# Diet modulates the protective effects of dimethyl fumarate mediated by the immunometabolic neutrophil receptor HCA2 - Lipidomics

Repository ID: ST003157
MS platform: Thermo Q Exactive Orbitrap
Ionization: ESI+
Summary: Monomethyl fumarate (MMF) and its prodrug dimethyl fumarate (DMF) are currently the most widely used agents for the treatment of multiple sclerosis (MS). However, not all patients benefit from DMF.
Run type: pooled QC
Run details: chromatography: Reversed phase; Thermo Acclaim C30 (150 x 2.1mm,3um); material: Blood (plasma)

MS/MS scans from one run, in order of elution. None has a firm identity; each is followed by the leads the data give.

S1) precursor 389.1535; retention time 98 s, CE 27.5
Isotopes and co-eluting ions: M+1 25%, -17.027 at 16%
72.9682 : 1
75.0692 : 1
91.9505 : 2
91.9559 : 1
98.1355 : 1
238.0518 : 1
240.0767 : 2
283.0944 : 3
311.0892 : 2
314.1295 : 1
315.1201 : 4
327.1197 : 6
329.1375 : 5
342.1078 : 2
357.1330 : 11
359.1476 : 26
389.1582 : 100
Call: Ion formula probably C19H26NaO7+. (p = 0.78).
Assigned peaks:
283.0944 = C15H16NaO4+
315.1201 = C16H20NaO5+
327.1197 = C17H20NaO5+
329.1375 = C17H22NaO5+
357.1330 = C18H22NaO6+
359.1476 = C18H24NaO6+
389.1582 = C19H26NaO7+ precursor

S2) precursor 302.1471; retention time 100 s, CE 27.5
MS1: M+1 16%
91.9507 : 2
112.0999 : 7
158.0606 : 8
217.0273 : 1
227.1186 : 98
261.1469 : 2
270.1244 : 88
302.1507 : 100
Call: Ion formula probably C16H20N3O3+. (p = 0.74).
Assigned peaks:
158.0606 = C10H8NO+
227.1186 = C14H15N2O+
270.1244 = C15H16N3O2+
302.1507 = C16H20N3O3+ precursor

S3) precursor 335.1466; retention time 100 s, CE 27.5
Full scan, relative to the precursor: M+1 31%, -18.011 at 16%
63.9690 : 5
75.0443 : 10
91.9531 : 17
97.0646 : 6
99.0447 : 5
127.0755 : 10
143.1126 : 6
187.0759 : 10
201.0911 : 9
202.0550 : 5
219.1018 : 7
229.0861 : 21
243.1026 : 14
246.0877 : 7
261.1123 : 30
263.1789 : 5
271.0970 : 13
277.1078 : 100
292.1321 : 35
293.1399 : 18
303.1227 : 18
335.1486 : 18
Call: Mass differences fit CH4O to 303.1227. Low-mass fragments fit 75.0443 C3H7O2+. Ranked ion formulas (unconfirmed): C18H23O6+ (score 0.30, explains 85%). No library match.

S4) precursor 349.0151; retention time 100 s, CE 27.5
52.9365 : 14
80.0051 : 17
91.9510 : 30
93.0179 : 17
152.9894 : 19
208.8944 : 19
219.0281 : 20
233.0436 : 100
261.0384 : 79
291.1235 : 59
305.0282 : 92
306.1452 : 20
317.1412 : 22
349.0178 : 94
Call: Mass differences fit CO2 to 305.0282. Ranked ion formulas (unconfirmed): C11H13N2O7S2+ (score 0.32, explains 67%). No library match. The spectrum may be mixed.

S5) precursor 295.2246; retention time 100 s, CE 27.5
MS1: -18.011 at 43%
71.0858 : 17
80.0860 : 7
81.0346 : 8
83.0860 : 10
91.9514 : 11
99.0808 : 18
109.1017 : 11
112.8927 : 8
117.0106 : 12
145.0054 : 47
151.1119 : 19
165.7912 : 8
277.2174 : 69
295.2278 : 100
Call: Ion formula C18H31O3+; adduct and structure open. A better scan would help confirm this. (p = 0.97).
Assigned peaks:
71.0858 = C5H11+
81.0346 = C5H5O+
83.0860 = C6H11+
99.0808 = C6H11O+
109.1017 = C8H13+
151.1119 = C10H15O+
277.2174 = C18H29O2+
295.2278 = C18H31O3+ precursor

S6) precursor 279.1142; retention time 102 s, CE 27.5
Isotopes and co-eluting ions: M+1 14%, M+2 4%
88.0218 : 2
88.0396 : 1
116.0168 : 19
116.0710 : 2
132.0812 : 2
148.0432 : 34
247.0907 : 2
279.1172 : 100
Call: Ion formula probably C14H19N2O2S+. (p = 0.74).
Assigned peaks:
88.0218 = C3H6NS+
116.0168 = C4H6NOS+
116.0710 = C5H10NO2+
132.0812 = C9H10N+
148.0432 = C5H10NO2S+
247.0907 = C13H15N2OS+
279.1172 = C14H19N2O2S+ precursor

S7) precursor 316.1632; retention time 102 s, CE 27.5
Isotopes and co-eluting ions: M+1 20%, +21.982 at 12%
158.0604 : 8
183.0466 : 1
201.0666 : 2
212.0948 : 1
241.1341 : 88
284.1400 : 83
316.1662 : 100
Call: Ranked ion formulas (unconfirmed): C17H22N3O3+ (score 0.21, explains 96%). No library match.

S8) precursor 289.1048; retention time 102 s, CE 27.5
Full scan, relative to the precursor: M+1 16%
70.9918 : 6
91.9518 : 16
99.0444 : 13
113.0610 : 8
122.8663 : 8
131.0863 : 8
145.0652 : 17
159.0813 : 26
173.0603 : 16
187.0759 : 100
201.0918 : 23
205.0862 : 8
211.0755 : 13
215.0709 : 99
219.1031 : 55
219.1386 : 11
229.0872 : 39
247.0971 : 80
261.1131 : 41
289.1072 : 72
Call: Ion formula probably C16H17O5+. (p = 0.78).
Assigned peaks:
99.0444 = C5H7O2+
113.0610 = C6H9O2+
131.0863 = C10H11+
145.0652 = C10H9O+
159.0813 = C11H11O+
173.0603 = C11H9O2+
187.0759 = C12H11O2+
201.0918 = C13H13O2+
205.0862 = C12H13O3+
211.0755 = C14H11O2+
215.0709 = C13H11O3+
219.1031 = C13H15O3+
229.0872 = C14H13O3+
247.0971 = C14H15O4+
261.1131 = C15H17O4+
289.1072 = C16H17O5+ precursor

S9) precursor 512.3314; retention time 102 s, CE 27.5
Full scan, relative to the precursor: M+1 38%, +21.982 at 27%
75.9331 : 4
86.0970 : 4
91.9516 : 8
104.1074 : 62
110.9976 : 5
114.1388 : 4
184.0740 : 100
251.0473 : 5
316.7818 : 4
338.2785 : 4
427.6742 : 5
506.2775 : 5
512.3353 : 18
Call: A weak lead: LPC 16:0;O, C24H50NO8P, [M+H]+. Another ion of the same compound would help confirm this. (p = 0.86).
Assigned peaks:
104.1074 = C5H14NO+
184.0740 = C5H15NO4P+
512.3353 = C24H51NO8P+ precursor

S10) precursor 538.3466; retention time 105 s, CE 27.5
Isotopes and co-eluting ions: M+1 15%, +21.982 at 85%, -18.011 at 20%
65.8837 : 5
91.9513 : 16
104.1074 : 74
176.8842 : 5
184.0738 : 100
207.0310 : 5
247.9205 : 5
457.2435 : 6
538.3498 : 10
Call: Probably LPC 18:1;O, C26H52NO8P, as [M+H]+. A better scan would help confirm this. (p = 0.84).
Assigned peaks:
104.1074 = C5H14NO+
184.0738 = C5H15NO4P+
207.0310 = C10H7O5+
538.3498 = C26H53NO8P+ precursor

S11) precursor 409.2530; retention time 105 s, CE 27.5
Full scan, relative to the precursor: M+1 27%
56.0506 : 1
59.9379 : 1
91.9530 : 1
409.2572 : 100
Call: Ion formula probably C21H38NaO6+. Another ion of the same compound would help confirm this.

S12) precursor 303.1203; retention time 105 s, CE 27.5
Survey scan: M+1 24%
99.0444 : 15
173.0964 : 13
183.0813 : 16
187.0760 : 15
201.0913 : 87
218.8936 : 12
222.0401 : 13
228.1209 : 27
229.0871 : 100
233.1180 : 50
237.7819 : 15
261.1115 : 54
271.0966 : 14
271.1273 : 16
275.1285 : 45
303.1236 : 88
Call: Mass differences fit CH4O to 271.0966, C2H2O to 261.1115. Ranked ion formulas (unconfirmed): C17H19O5+ (score 0.29, explains 75%). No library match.

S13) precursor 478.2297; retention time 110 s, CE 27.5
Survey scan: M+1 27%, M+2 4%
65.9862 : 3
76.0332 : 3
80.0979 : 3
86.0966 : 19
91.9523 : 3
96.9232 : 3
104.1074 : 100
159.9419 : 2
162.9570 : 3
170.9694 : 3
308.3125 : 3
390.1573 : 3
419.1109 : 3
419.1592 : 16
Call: Mass differences fit C3H9N to 419.1592. Low-mass fragments fit 104.1074 C5H14NO+, 86.0966 C5H12N+. Formula: undetermined. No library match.

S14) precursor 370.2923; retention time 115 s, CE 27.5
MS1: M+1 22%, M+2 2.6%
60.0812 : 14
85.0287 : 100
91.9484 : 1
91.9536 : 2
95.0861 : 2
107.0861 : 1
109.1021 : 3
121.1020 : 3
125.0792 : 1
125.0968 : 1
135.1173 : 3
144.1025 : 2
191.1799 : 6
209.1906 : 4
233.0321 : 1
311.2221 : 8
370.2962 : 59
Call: Likely formula C21H40NO4 ([M]+, ion C21H40NO4+). Class: Fatty Acyls. (p = 0.88).
Assigned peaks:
60.0812 = C3H10N+
85.0287 = C4H5O2+
191.1799 = C14H23+
311.2221 = C18H31O4+
370.2962 = C21H40NO4+ precursor

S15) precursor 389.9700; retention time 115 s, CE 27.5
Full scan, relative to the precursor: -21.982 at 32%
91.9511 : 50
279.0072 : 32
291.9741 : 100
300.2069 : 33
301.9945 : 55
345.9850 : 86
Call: Likely inorganic or metal-containing ion. (p = 0.80)

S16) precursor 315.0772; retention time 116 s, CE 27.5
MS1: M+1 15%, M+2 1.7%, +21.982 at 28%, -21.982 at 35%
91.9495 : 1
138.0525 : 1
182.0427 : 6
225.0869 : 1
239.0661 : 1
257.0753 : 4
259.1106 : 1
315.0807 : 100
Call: [M+Na]+ of C10H16N2O8, probably EDTA, O=C(O)CN(CCN(CC(=O)O)CC(=O)O)CC(=O)O. (p = 0.71).
Ranked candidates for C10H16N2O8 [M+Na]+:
EDTA, O=C(O)CN(CCN(CC(=O)O)CC(=O)O)CC(=O)O, p=71%
other, p=29%
Assigned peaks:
138.0525 = C5H9NNaO2+
182.0427 = C6H9NNaO4+
257.0753 = C8H14N2NaO6+
315.0807 = C10H16N2NaO8+ precursor
